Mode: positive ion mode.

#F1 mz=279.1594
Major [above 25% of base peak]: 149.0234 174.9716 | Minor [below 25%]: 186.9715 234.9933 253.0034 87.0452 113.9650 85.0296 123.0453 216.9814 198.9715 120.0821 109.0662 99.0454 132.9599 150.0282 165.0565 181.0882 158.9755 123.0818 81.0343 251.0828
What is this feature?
Composition C16H23O4+; not identified further. Class: Benzene and substituted derivatives. A better scan would help confirm this. (p = 0.97). Eluted at 31 s.
Assigned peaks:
81.0343 C5H5O+
87.0452 C4H7O2+
123.0453 C7H7O2+
149.0234 C8H5O3+
Ranked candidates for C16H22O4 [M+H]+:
0.04 Diisobutyl phthalate, CC(C)COC(=O)c1ccccc1C(=O)OCC(C)C
0.04 Octyl hydrogen phthalate, CCCCCCCCOC(=O)c1ccccc1C(=O)O
0.03 Dibutyl phthalate, CCCCOC(=O)c1ccccc1C(=O)OCCCC
0.89 something else

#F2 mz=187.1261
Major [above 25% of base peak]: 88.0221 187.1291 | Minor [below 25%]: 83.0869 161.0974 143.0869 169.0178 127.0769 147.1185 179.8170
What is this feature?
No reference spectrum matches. Candidate ion formulas, none certain: C9H19N2S+ (36% of fragment height). Eluted at 13 s.

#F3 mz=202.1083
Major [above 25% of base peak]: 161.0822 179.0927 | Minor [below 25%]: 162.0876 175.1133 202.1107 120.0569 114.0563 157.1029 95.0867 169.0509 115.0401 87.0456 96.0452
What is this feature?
Composition C10H12N5+; not identified further. A better scan would help confirm this. (p = 0.97). Eluted at 5 s.
Assigned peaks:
161.0822 C8H9N4+
202.1107 precursor

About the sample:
Source given for the study: environmental samples
Mass spectrometer: Q Exactive
Study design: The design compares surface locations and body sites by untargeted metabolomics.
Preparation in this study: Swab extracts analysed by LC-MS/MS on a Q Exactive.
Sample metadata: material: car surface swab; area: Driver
Dataset: MS Human habitat Group 3
